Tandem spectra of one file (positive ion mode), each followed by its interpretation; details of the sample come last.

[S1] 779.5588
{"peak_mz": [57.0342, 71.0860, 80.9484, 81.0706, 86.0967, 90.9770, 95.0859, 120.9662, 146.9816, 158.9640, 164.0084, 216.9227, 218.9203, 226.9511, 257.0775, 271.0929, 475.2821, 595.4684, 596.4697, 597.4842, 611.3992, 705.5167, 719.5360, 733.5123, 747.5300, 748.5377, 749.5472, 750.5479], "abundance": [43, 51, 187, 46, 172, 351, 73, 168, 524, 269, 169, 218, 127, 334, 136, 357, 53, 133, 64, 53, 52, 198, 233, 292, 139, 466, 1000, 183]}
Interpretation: By mass alone: 95.0859 C7H11+, 86.0967 C5H12N+, 71.0860 C5H11+. Possible markers: 86.0967 (leucine or isoleucine immonium). No formula scored well. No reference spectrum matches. Observed at 73.7 min.

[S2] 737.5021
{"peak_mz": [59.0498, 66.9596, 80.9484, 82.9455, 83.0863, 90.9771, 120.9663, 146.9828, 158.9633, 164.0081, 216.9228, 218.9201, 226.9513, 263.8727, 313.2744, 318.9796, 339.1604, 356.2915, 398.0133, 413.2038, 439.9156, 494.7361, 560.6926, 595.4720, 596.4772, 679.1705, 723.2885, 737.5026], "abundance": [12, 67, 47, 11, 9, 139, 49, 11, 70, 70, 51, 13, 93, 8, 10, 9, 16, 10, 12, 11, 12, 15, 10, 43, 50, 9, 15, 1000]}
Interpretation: By mass alone: 83.0863 C6H11+, 59.0498 C3H7O+. No formula scored well. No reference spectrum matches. Observed at 74.0 min.

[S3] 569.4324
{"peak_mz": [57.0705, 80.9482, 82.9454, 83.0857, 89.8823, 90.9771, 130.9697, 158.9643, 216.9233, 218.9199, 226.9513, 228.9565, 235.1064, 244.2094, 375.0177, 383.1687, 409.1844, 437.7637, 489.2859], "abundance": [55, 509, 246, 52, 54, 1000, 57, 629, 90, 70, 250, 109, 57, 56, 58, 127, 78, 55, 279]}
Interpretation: By mass alone: 83.0857 C6H11+, 57.0705 C4H9+. No formula scored well. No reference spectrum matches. Observed at 73.6 min.

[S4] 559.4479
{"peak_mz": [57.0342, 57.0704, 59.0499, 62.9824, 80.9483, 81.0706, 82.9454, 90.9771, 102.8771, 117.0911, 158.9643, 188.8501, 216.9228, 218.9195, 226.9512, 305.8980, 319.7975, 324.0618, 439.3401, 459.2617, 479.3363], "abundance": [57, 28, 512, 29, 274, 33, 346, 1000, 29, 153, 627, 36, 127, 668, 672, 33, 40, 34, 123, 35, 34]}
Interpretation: By mass alone: 117.0911 C6H13O2+, 57.0342 C3H5O+. No formula scored well. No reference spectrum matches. Observed at 73.8 min.

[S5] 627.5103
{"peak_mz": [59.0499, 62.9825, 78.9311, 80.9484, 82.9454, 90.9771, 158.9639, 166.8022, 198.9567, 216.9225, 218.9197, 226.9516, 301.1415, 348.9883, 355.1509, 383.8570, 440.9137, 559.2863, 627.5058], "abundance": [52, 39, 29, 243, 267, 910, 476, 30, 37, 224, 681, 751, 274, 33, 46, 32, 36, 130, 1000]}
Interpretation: Reads as inorganic or metal-containing ion. Observed at 73.8 min.

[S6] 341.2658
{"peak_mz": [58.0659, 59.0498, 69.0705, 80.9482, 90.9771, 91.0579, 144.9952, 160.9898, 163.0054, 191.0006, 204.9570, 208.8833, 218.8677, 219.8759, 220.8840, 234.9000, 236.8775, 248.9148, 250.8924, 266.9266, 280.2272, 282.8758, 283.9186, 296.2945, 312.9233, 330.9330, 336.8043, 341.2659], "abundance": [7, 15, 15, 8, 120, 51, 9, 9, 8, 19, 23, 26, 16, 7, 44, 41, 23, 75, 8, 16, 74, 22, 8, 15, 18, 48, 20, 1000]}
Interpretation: By mass alone: 69.0705 C5H9+, 59.0498 C3H7O+. No formula scored well. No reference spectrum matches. Observed at 74.0 min.

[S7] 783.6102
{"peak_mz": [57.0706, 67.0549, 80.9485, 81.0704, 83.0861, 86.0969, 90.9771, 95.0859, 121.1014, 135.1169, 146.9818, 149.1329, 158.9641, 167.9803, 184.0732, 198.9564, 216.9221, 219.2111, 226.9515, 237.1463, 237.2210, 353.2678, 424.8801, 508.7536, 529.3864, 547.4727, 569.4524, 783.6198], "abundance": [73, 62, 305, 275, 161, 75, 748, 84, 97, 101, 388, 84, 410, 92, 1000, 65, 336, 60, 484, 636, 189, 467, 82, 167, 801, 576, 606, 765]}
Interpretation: By mass alone: 149.1329 C11H17+, 135.1169 C10H15+, 121.1014 C9H13+, 95.0859 C7H11+, 86.0969 C5H12N+, 83.0861 C6H11+, 81.0704 C6H9+, 67.0549 C5H7+. No formula scored well. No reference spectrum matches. Observed at 73.7 min.

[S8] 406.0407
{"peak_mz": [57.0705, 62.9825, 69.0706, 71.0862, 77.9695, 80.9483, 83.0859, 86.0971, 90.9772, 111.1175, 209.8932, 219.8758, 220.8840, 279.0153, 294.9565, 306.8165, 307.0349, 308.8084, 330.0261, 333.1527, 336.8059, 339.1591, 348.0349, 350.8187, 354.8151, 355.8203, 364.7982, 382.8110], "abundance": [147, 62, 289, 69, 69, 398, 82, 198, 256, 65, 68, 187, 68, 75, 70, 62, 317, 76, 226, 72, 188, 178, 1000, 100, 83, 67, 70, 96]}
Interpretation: By mass alone: 111.1175 C8H15+, 86.0971 C5H12N+, 83.0859 C6H11+, 71.0862 C5H11+, 57.0705 C4H9+. Possible markers: 86.0971 (leucine or isoleucine immonium). No formula scored well. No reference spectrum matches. Observed at 73.9 min.

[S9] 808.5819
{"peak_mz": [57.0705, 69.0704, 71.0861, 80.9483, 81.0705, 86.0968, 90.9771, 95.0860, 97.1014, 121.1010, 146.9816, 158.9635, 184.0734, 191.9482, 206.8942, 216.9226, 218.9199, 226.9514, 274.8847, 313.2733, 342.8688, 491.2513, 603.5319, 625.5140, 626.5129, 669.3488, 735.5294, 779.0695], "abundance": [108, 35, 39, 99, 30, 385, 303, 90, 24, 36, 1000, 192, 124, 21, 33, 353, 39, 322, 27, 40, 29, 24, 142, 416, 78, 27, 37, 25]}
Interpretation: By mass alone: 95.0860 C7H11+, 86.0968 C5H12N+, 57.0705 C4H9+. No formula scored well. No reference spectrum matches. Observed at 73.9 min.

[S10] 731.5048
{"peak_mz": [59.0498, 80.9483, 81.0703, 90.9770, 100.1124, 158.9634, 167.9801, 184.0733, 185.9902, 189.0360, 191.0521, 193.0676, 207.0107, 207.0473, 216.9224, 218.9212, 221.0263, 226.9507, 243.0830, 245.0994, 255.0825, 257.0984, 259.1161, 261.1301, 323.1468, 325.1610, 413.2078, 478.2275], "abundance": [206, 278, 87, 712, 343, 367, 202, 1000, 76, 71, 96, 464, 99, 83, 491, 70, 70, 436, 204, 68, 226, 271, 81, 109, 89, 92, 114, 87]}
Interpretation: By mass alone: 100.1124 C6H14N+, 81.0703 C6H9+, 59.0498 C3H7O+. No formula scored well. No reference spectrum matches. Observed at 73.8 min.

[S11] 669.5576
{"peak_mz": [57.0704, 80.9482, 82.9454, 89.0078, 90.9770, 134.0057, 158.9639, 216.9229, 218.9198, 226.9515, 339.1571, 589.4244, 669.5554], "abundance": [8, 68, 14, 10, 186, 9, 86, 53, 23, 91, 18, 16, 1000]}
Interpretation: Reads as inorganic or metal-containing ion. Observed at 73.8 min.

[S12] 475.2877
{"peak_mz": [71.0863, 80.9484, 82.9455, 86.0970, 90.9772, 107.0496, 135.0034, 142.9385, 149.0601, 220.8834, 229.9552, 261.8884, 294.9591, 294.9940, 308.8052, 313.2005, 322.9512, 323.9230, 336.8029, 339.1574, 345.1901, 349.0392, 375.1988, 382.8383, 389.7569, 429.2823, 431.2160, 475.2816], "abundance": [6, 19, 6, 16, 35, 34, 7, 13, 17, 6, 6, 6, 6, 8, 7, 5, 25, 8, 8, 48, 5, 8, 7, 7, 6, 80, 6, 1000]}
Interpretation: By mass alone: 107.0496 C7H7O+, 86.0970 C5H12N+, 71.0863 C5H11+. Possible markers: 86.0970 (leucine or isoleucine immonium). No formula scored well. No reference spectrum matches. Observed at 73.9 min.

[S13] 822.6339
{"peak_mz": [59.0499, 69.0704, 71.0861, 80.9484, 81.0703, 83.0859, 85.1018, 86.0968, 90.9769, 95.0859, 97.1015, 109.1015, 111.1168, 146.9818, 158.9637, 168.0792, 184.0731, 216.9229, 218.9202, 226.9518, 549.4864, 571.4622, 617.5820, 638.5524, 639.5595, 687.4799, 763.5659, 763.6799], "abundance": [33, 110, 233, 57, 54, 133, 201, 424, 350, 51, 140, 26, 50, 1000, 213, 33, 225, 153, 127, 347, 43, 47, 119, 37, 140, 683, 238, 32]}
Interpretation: Ion formula probably C46H90NNaO7P+. Likely class: Glycerophospholipids. Observed at 73.9 min.
Annotated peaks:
  69.0704 C5H9+
  71.0861 C5H11+
  81.0703 C6H9+
  83.0859 C6H11+
  85.1018 C6H13+
  86.0968 C5H12N+
  95.0859 C7H11+
  97.1015 C7H13+
  111.1168 C8H15+
  146.9818 C2H5NaO4P+
  549.4864 C33H66NaO4+

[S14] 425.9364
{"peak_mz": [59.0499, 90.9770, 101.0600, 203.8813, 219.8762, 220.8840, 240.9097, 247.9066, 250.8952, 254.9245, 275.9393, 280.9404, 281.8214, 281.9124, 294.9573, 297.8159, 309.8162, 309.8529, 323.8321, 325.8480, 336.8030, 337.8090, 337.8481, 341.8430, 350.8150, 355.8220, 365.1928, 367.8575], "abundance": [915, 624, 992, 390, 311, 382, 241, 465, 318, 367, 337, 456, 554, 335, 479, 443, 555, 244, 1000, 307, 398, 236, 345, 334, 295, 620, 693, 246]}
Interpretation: Reads as inorganic or metal-containing ion. Observed at 73.7 min.

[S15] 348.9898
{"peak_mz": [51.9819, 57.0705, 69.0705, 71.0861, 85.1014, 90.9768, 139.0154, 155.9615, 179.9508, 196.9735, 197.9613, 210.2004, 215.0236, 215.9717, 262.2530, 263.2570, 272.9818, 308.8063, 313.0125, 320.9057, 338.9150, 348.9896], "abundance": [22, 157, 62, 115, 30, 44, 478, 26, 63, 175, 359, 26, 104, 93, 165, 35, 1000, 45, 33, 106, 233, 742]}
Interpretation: Tentatively Tris(1-chloro-2-propyl)phosphate, CC(CCl)OP(=O)(OC(C)CCl)OC(C)CCl (C9H18Cl3O4P, [M+Na]+). Observed at 73.9 min.

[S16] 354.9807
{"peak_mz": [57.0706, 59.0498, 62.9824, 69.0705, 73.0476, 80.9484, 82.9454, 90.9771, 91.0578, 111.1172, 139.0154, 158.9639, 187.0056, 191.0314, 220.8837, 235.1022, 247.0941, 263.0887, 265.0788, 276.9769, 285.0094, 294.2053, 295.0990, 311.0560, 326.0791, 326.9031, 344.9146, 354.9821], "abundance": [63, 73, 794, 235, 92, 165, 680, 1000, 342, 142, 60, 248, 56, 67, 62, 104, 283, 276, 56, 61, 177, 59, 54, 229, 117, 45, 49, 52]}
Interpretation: By mass alone: 111.1172 C8H15+, 69.0705 C5H9+, 59.0498 C3H7O+, 57.0706 C4H9+. No formula scored well. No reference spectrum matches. Observed at 74.0 min.

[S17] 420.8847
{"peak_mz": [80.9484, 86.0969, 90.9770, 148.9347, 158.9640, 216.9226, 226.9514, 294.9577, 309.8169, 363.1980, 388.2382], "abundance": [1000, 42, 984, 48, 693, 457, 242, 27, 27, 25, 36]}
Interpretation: Reads as inorganic or metal-containing ion. Observed at 73.8 min.

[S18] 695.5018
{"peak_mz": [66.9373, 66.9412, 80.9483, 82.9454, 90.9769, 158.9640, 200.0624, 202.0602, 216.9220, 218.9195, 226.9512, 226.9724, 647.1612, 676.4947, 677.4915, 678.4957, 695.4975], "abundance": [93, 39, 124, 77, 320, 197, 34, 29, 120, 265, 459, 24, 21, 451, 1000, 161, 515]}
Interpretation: Reads as inorganic or metal-containing ion. Observed at 73.7 min.

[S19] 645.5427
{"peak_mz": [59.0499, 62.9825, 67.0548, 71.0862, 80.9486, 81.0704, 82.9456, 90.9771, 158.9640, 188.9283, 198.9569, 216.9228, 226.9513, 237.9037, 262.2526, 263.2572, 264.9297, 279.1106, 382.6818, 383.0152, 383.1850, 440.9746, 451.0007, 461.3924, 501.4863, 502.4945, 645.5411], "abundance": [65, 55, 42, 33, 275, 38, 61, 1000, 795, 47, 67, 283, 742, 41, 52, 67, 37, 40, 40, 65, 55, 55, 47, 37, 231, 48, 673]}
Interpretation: Reads as inorganic or metal-containing ion. Observed at 73.7 min.

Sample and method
Sample origin: Bathymodiolus brooksi
Mass spectrometer: Q Exactive
Preparation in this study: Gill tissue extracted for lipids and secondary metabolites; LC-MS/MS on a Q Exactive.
Material: gill tissue
Title: Bathymodiolus comp
